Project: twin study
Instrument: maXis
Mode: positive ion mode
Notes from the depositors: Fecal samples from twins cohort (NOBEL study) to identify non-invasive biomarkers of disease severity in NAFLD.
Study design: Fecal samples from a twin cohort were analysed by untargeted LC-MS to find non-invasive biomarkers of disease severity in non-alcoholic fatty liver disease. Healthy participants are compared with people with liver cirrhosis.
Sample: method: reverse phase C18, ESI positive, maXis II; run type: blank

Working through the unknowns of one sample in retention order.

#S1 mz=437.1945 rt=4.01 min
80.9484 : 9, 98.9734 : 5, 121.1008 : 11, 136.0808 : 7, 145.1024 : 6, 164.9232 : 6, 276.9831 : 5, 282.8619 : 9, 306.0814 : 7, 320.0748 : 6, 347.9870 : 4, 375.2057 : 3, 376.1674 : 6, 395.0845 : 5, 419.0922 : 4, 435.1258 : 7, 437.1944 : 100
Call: Ion formula probably C24H30NaO6+. A better scan would help confirm this.

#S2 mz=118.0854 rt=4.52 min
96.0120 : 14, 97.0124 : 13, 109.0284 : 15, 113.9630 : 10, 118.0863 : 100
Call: Ion formula probably C5H12NO2+. A better scan would help confirm this.

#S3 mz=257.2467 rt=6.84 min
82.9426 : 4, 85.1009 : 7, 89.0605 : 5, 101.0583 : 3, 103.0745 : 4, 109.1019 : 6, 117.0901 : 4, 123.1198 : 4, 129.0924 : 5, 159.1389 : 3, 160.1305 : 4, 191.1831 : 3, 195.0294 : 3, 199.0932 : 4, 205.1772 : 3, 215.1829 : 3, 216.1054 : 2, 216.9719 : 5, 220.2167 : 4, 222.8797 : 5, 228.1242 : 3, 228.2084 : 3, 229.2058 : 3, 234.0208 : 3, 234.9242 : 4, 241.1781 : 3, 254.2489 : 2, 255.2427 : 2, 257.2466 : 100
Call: Ion formula probably C16H33O2+.

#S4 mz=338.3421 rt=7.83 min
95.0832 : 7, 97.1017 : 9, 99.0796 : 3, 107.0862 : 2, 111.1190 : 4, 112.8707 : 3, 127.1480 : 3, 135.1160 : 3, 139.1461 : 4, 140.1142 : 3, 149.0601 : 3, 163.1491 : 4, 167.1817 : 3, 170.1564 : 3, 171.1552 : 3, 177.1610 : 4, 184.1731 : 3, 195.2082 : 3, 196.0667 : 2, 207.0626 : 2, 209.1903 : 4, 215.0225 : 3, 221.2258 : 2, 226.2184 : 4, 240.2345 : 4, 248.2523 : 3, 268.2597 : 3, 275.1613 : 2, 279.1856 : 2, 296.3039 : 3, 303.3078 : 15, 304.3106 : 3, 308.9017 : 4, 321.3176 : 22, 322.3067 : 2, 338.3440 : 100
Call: Small ions: 135.1160 C10H15+, 127.1480 C9H19+, 107.0862 C8H11+, 97.1017 C7H13+. Formula: undetermined. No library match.

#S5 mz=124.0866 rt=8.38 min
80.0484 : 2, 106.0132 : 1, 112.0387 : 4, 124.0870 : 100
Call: C6H10N3+; most likely C6H9N3 as [M+H]+. No structure assigned.

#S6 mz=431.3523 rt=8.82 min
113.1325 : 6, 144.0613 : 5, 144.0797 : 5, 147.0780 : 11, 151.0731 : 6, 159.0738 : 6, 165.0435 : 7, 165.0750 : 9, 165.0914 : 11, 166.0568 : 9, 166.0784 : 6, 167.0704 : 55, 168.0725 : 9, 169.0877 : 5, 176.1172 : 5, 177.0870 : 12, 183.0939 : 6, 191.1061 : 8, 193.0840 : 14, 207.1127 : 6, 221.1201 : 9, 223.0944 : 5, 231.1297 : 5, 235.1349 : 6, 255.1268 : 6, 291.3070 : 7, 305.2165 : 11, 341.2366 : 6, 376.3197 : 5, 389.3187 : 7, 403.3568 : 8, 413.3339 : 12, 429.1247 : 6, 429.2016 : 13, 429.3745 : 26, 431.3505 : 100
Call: Ion formula probably C28H47O3+.

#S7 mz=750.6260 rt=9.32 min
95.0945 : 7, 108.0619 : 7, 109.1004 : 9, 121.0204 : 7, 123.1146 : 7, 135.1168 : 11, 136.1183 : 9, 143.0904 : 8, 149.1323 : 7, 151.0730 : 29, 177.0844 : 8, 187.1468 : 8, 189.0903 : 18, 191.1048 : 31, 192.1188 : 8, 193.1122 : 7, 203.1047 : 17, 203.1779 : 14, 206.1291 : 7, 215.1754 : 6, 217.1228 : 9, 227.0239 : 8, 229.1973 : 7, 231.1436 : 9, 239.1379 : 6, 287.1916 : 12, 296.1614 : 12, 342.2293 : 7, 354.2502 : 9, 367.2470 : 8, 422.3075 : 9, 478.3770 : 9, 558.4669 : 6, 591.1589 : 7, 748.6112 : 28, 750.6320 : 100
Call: Small ions: 149.1323 C11H17+, 135.1168 C10H15+, 109.1004 C8H13+. Formula: undetermined. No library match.

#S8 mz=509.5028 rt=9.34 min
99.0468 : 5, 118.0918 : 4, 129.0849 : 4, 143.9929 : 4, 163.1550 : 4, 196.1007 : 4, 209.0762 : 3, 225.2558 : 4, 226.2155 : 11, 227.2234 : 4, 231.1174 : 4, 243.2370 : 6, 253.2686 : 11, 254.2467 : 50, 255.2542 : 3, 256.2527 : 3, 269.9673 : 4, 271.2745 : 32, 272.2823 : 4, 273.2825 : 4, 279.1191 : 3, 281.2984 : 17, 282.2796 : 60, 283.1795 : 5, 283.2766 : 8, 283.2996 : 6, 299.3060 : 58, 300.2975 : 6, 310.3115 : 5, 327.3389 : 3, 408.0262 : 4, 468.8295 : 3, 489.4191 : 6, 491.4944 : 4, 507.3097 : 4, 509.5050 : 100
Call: Likely N-[2-(tetradecanoylamino)ethyl]hexadecanamide, CCCCCCCCCCCCCCCC(=O)NCCNC(=O)CCCCCCCCCCCCC or a close isomer (C32H64N2O2, [M+H]+).
Peak formulas, by exact mass: 225.2558: C16H33+ | 226.2155: C14H28NO+ | 254.2467: C16H32NO+ | 271.2745: C16H35N2O+ | 282.2796: C18H36NO+ | 283.2996: C19H39O+ | 299.3060: C18H39N2O+ | 491.4944: C32H63N2O+ (H2O lost) | 509.5050: C32H65N2O2+ (precursor)
Chance of each structure for C32H64N2O2 [M+H]+: N-[2-(tetradecanoylamino)ethyl]hexadecanamide, CCCCCCCCCCCCCCCC(=O)NCCNC(=O)CCCCCCCCCCCCC 74% | none of these 26%

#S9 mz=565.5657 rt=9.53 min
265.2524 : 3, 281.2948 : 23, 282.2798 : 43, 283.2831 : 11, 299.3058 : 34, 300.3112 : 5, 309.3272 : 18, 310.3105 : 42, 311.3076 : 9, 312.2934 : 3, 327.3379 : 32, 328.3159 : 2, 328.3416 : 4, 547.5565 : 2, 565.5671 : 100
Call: Likely N-[2-(hexadecanoylamino)ethyl]octadecanamide, CCCCCCCCCCCCCCCCCC(=O)NCCNC(=O)CCCCCCCCCCCCCCC or a close isomer (C36H72N2O2, [M+H]+).
Peak formulas, by exact mass: 265.2524: C18H33O+ | 281.2948: C18H37N2+ | 282.2798: C18H36NO+ | 299.3058: C18H39N2O+ | 309.3272: C20H41N2+ | 310.3105: C20H40NO+ | 327.3379: C20H43N2O+ | 547.5565: C36H71N2O+ (H2O lost) | 565.5671: C36H73N2O2+ (precursor)
Chance of each structure for C36H72N2O2 [M+H]+: N-[2-(hexadecanoylamino)ethyl]octadecanamide, CCCCCCCCCCCCCCCCCC(=O)NCCNC(=O)CCCCCCCCCCCCCCC 72% | none of these 28%

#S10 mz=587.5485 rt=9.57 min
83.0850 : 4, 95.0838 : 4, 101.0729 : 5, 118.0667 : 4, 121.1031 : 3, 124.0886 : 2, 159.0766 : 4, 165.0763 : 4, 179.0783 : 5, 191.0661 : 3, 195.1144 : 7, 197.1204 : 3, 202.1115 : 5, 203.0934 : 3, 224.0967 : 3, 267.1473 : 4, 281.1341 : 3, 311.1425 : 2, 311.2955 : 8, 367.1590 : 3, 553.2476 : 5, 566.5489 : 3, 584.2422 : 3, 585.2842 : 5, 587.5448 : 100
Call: Ion formula C36H72N2NaO2+; adduct and structure open. This ion alone may not settle the call.

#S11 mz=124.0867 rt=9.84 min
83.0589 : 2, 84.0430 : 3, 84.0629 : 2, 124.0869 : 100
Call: Ion formula probably C6H10N3+. A better scan would help confirm this.

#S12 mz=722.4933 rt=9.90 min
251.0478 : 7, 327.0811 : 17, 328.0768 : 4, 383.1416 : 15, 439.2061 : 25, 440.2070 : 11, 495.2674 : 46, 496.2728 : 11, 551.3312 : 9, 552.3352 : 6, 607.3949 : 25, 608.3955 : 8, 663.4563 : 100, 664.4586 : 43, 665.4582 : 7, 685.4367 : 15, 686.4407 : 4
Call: Ion formula probably C44H69NO5P+.

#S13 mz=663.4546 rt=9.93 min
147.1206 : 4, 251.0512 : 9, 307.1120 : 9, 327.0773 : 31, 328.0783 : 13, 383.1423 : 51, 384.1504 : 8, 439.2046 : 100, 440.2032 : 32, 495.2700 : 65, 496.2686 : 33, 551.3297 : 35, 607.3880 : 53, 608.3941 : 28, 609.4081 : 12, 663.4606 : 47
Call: [M+H]+ of C42H63O4P, probably Tris(2,4-di-tert-butylphenyl)phosphate, CC(C)(C)c1ccc(OP(=O)(Oc2ccc(C(C)(C)C)cc2C(C)(C)C)Oc2ccc(C(C)(C)C)cc2C(C)(C)C)c(C(C)(C)C)c1.

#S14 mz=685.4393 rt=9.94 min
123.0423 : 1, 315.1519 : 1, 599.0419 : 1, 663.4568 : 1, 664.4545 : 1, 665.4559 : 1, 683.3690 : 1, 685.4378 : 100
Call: Ion formula probably C42H63NaO4P+. This ion alone may not settle the call.

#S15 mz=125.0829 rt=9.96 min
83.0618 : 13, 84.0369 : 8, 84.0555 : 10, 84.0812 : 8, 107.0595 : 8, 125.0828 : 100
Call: Ion formula probably C5H9N4+. A better scan would help confirm this.

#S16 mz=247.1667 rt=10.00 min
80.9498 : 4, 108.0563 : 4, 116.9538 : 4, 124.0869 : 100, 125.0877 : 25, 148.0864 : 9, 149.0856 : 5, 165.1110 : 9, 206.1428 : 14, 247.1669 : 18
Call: Ion formula probably C12H19N6+. A better scan would help confirm this.
Peak formulas, by exact mass: 124.0869: C6H10N3+ | 148.0864: C8H10N3+ (C4H9N3 lost) | 247.1669: C12H19N6+ (precursor)

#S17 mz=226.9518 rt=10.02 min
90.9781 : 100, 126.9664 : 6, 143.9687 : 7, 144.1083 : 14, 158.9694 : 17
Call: Probably not a sample metabolite as such: salt cluster ion, C3HO4F3Na3+.
